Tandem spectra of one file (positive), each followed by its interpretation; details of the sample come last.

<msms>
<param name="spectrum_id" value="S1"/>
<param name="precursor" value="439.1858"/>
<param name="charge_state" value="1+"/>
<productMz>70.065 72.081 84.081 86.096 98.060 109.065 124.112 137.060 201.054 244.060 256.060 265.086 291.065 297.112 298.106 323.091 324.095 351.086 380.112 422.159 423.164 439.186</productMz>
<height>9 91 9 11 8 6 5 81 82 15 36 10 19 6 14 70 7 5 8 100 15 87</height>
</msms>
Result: Best ion formula, uncertain: C24H27N2O6+. A better scan would help confirm this. tR 190 s.
Annotated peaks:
  m/z 439.186 C24H27N2O6+ precursor
  m/z 422.159 C24H24NO6+ loss of NH3
  m/z 380.112 C21H18NO6+ loss of C3H9N
  m/z 351.086 C20H15O6+ loss of C4H12N2
  m/z 323.091 C19H15O5+
  m/z 298.106 C17H16NO4+
  m/z 297.112 C18H17O4+
  m/z 291.065 C18H11O4+
  m/z 265.086 C17H13O3+
  m/z 256.060 C14H10NO4+
  m/z 244.060 C13H10NO4+
  m/z 201.054 C12H9O3+
  m/z 137.060 C8H9O2+
  m/z 124.112 C8H14N+
  m/z 109.065 C7H9O+
  m/z 98.060 C5H8NO+
  m/z 86.096 C5H12N+
  m/z 84.081 C5H10N+
  m/z 72.081 C4H10N+
  m/z 70.065 C4H8N+

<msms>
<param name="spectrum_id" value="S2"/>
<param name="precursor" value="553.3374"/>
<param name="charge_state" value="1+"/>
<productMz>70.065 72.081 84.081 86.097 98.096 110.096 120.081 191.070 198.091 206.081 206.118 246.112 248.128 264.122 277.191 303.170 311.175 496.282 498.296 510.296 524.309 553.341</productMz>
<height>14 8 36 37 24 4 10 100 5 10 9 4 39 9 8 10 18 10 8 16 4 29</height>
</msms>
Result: Ion C31H45N4O5+, likely [M+H]+ of C31H44N4O5; structure open. A better scan would help confirm this. tR 196 s.
Annotated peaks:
  m/z 553.341 C31H45N4O5+ precursor
  m/z 510.296 C29H40N3O5+ loss of C2H5N
  m/z 498.296 C28H40N3O5+ loss of C3H5N
  m/z 496.282 C28H38N3O5+ loss of C3H7N
  m/z 311.175 C19H23N2O2+
  m/z 303.170 C17H23N2O3+
  m/z 277.191 C16H25N2O2+
  m/z 264.122 C14H18NO4+
  m/z 248.128 C14H18NO3+
  m/z 246.112 C14H16NO3+
  m/z 206.118 C12H16NO2+
  m/z 206.081 C11H12NO3+
  m/z 198.091 C13H12NO+
  m/z 191.070 C11H11O3+
  m/z 120.081 C8H10N+
  m/z 110.096 C7H12N+
  m/z 98.096 C6H12N+
  m/z 86.097 C5H12N+
  m/z 84.081 C5H10N+
  m/z 72.081 C4H10N+
  m/z 70.065 C4H8N+

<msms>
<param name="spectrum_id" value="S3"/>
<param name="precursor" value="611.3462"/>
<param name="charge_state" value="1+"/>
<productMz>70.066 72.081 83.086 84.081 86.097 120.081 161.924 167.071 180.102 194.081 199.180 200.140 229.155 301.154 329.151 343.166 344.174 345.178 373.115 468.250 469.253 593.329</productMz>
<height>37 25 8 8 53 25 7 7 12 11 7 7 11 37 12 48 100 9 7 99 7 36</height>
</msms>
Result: Best ion formula, uncertain: C33H47N4O7+. tR 221 s.
Annotated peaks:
  m/z 468.250 C26H34N3O5+
  m/z 373.115 C17H17N4O6+
  m/z 344.174 C19H24N2O4+•
  m/z 343.166 C19H23N2O4+
  m/z 329.151 C18H21N2O4+
  m/z 301.154 C17H21N2O3+
  m/z 229.155 C11H21N2O3+
  m/z 199.180 C11H23N2O+
  m/z 194.081 C10H12NO3+
  m/z 180.102 C10H14NO2+
  m/z 167.071 C9H11O3+
  m/z 120.081 C8H10N+
  m/z 86.097 C5H12N+
  m/z 84.081 C5H10N+
  m/z 83.086 C6H11+
  m/z 72.081 C4H10N+
  m/z 70.066 C4H8N+

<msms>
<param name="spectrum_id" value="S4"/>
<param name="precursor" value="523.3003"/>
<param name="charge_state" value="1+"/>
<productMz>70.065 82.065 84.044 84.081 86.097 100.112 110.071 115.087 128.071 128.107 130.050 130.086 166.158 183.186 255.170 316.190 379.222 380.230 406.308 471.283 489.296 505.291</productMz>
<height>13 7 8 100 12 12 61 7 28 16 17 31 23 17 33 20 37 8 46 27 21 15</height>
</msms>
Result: Mass differences fit H2O to 505.291. Low-mass fragments fit 166.158 C11H20N+, 130.086 C6H12NO2+, 130.050 C5H8NO3+, 128.107 C7H14NO+, 128.071 C6H10NO2+, 115.087 C5H11N2O+, 110.071 C5H8N3+, 100.112 C6H14N+, 86.097 C5H12N+, 84.081 C5H10N+, 84.044 C4H6NO+, 82.065 C5H8N+, 70.065 C4H8N+. Commonly read as 110.071 (histidine immonium), 84.081 (lysine or pipecolate immonium), though other structures fit. tR 240 s.

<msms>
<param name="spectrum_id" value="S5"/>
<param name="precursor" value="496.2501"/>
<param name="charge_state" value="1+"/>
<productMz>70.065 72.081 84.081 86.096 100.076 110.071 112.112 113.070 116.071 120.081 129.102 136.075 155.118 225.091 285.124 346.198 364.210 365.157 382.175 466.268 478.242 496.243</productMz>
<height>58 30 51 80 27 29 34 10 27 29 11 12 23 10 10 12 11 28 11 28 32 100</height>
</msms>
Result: Low-mass fragments fit 136.075 C8H10NO+, 129.102 C6H13N2O+, 120.081 C8H10N+, 116.071 C5H10NO2+, 113.070 C5H9N2O+, 112.112 C7H14N+, 110.071 C5H8N3+, 100.076 C5H10NO+, 86.096 C5H12N+, 84.081 C5H10N+, 72.081 C4H10N+, 70.065 C4H8N+. Commonly read as 120.081 (phenylalanine immonium), 110.071 (histidine immonium), 86.096 (leucine or isoleucine immonium), though other structures fit. Ranked ion formulas (unconfirmed): C20H38N3O11+, score 0.18; C21H34N7O7+, score 0.09. tR 190 s.

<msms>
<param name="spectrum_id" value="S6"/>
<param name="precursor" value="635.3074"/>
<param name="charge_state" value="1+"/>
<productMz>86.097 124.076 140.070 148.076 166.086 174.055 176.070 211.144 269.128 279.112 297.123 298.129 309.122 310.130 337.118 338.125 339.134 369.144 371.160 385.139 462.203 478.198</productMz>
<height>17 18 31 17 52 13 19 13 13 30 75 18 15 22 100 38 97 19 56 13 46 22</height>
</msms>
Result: Ion C34H43N4O8+, likely [M+H]+ of C34H42N4O8; structure open. Class: Tetrapyrroles and derivatives. tR 242 s.
Possible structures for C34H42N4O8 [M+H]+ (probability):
  0.12 CCC1=C(C)C(Cc2[nH]c(C3c4[nH]c(CC5NC(=O)C(C)=C5CCO)c(C)c4C(=O)C3C(=O)OC)c(CCC(=O)O)c2C)NC1=O (in silico)
  0.88 other
Annotated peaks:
  m/z 462.203 C26H28N3O5+
  m/z 385.139 C20H21N2O6+
  m/z 371.160 C20H23N2O5+
  m/z 369.144 C20H21N2O5+
  m/z 339.134 C19H19N2O4+
  m/z 338.125 C19H18N2O4+•
  m/z 337.118 C19H17N2O4+
  m/z 310.130 C18H18N2O3+•
  m/z 309.122 C18H17N2O3+
  m/z 298.129 C14H20NO6+
  m/z 297.123 C17H17N2O3+
  m/z 279.112 C17H15N2O2+
  m/z 269.128 C16H17N2O2+
  m/z 211.144 C11H19N2O2+
  m/z 176.070 C10H10NO2+
  m/z 174.055 C10H8NO2+
  m/z 166.086 C9H12NO2+
  m/z 148.076 C9H10NO+
  m/z 140.070 C7H10NO2+
  m/z 124.076 C7H10NO+
  m/z 86.097 C5H12N+

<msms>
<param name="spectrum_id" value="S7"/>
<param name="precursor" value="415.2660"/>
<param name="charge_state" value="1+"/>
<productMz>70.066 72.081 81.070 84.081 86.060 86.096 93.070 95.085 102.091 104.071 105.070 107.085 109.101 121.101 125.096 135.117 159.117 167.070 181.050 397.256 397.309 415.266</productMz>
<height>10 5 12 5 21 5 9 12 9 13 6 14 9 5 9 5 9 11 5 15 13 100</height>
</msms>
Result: Mass differences fit H2O to 397.256. Low-mass fragments fit 159.117 C12H15+, 135.117 C10H15+, 125.096 C8H13O+, 121.101 C9H13+, 109.101 C8H13+, 107.085 C8H11+, 105.070 C8H9+, 104.071 C4H10NO2+, 102.091 C5H12NO+, 95.085 C7H11+, 93.070 C7H9+, 86.096 C5H12N+, 86.060 C4H8NO+, 84.081 C5H10N+, 81.070 C6H9+, 72.081 C4H10N+, 70.066 C4H8N+. Commonly read as 86.096 (leucine or isoleucine immonium), 84.081 (lysine or pipecolate immonium), 70.066 (proline immonium), though other structures fit. tR 240 s.

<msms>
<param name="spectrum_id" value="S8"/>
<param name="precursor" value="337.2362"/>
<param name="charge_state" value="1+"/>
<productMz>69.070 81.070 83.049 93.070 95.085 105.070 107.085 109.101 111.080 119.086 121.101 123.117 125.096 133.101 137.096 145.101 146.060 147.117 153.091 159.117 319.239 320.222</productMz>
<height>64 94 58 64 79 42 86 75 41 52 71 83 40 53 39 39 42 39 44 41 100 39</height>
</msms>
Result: The ion is C20H33O4+. tR 244 s.
Annotated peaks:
  m/z 159.117 C12H15+
  m/z 153.091 C9H13O2+
  m/z 147.117 C11H15+
  m/z 145.101 C11H13+
  m/z 137.096 C9H13O+
  m/z 133.101 C10H13+
  m/z 125.096 C8H13O+
  m/z 123.117 C9H15+
  m/z 121.101 C9H13+
  m/z 119.086 C9H11+
  m/z 111.080 C7H11O+
  m/z 109.101 C8H13+
  m/z 107.085 C8H11+
  m/z 105.070 C8H9+
  m/z 95.085 C7H11+
  m/z 93.070 C7H9+
  m/z 83.049 C5H7O+
  m/z 81.070 C6H9+
  m/z 69.070 C5H9+

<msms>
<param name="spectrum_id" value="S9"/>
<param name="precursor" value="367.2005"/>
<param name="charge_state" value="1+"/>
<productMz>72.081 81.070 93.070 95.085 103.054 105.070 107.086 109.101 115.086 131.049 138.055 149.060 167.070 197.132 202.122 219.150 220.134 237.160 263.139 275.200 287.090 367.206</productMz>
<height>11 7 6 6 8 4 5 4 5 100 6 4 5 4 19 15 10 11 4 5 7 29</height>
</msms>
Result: Ion C22H27N2O3+, likely [M+H]+ of C22H26N2O3; structure open. tR 254 s.
Possible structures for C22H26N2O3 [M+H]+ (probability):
  0.13 O=C(C=Cc1ccccc1)NCCCCNC(=O)CCc1ccc(O)cc1 (in silico)
  0.05 O=C(C=Cc1ccccc1)NCCCCNC(=O)C(O)Cc1ccccc1 (in silico)
  0.82 other
Annotated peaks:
  m/z 367.206 C22H27N2O3+ precursor
  m/z 263.139 C14H19N2O3+
  m/z 237.160 C13H21N2O2+
  m/z 220.134 C13H18NO2+
  m/z 219.150 C13H19N2O+
  m/z 202.122 C13H16NO+
  m/z 167.070 C9H11O3+
  m/z 138.055 C7H8NO2+
  m/z 131.049 C9H7O+
  m/z 115.086 C5H11N2O+
  m/z 109.101 C8H13+
  m/z 107.086 C8H11+
  m/z 103.054 C8H7+
  m/z 95.085 C7H11+
  m/z 93.070 C7H9+
  m/z 81.070 C6H9+
  m/z 72.081 C4H10N+

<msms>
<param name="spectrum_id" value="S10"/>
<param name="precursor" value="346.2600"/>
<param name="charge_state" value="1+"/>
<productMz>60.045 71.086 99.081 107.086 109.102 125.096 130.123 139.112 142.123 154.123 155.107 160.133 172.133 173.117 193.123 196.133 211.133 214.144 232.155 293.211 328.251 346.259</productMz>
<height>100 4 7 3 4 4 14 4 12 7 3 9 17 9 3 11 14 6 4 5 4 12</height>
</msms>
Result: Low-mass fragments fit 173.117 C9H17O3+, 172.133 C9H18NO2+, 160.133 C8H18NO2+, 154.123 C9H16NO+, 142.123 C8H16NO+, 130.123 C7H16NO+, 99.081 C6H11O+, 60.045 C2H6NO+. tR 218 s.

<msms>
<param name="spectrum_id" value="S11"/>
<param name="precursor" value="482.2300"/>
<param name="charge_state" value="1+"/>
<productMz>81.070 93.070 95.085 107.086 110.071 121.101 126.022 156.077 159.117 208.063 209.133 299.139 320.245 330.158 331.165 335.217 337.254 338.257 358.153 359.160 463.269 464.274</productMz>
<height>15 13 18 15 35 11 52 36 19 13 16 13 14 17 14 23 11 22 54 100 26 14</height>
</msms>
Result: Low-mass fragments fit 159.117 C12H15+, 156.077 C6H10N3O2+, 121.101 C9H13+, 110.071 C5H8N3+, 107.086 C8H11+, 95.085 C7H11+, 93.070 C7H9+, 81.070 C6H9+. Commonly read as 110.071 (histidine immonium), though other structures fit. tR 247 s.

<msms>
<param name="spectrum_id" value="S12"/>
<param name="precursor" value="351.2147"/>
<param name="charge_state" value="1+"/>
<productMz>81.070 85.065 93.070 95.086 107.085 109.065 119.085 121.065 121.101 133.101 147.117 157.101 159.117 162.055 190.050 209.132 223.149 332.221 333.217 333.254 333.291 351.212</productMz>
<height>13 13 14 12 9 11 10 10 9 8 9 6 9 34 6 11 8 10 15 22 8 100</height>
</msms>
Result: Low-mass fragments fit 159.117 C12H15+, 157.101 C12H13+, 147.117 C11H15+, 133.101 C10H13+, 121.101 C9H13+, 121.065 C8H9O+, 119.085 C9H11+, 109.065 C7H9O+, 107.085 C8H11+, 95.086 C7H11+, 93.070 C7H9+, 85.065 C5H9O+, 81.070 C6H9+. tR 245 s.

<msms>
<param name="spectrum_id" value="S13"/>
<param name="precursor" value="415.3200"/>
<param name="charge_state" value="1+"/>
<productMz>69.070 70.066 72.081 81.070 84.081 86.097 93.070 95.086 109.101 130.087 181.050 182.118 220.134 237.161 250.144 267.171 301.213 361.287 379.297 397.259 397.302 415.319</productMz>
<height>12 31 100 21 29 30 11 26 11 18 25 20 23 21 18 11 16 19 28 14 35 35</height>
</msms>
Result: Low-mass fragments fit 130.087 C6H12NO2+, 109.101 C8H13+, 95.086 C7H11+, 93.070 C7H9+, 86.097 C5H12N+, 84.081 C5H10N+, 81.070 C6H9+, 72.081 C4H10N+, 70.066 C4H8N+, 69.070 C5H9+. Commonly read as 86.097 (leucine or isoleucine immonium), 84.081 (lysine or pipecolate immonium), 70.066 (proline immonium), though other structures fit. tR 216 s.

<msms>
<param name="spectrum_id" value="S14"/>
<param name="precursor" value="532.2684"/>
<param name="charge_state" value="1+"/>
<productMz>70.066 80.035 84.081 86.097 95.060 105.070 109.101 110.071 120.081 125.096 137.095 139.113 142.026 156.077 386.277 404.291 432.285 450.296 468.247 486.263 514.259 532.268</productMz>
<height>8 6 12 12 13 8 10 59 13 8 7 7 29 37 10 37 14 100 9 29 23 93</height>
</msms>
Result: Mass differences fit H2O to 514.259, CH2O2 to 486.263. Ranked ion formulas (unconfirmed): C24H42N3O8S+, score 0.59. Top candidate: [M+H]+ of C24H41N3O8S. Under C24H42N3O8S+: fragment formulas: 514.259 C24H40N3O7S+, 486.263 C23H40N3O6S+, 450.296 C24H40N3O5+, 432.285 C24H38N3O4+, 404.291 C23H38N3O3+, 156.077 C6H10N3O2+, 137.095 C9H13O+, 125.096 C8H13O+, 120.081 C8H10N+, 110.071 C5H8N3+, 109.101 C8H13+, 105.070 C8H9+, 95.060 C5H7N2+, 86.097 C5H12N+, 84.081 C5H10N+, 80.035 CH6NO3+, 70.066 C4H8N+. tR 229 s.

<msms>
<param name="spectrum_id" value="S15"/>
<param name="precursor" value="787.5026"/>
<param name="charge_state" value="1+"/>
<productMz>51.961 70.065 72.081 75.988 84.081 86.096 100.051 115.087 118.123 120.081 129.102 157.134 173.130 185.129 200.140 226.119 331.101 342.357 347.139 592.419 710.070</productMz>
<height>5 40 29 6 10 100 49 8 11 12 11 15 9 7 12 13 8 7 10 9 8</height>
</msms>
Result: Low-mass fragments fit 157.134 C8H17N2O+, 129.102 C6H13N2O+, 120.081 C8H10N+, 118.123 C6H16NO+, 115.087 C5H11N2O+, 100.051 C3H6N3O+, 86.096 C5H12N+, 84.081 C5H10N+, 72.081 C4H10N+, 70.065 C4H8N+. Commonly read as 86.096 (leucine or isoleucine immonium), 70.065 (proline immonium), though other structures fit. tR 236 s.

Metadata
Source: Homo sapiens
Instrument: Q Exactive
Preparation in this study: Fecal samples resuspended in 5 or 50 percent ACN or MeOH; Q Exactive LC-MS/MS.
Run details: extract: 50% acetonitrile; material: feces
Data set: Fecal characterization test dataset
Repository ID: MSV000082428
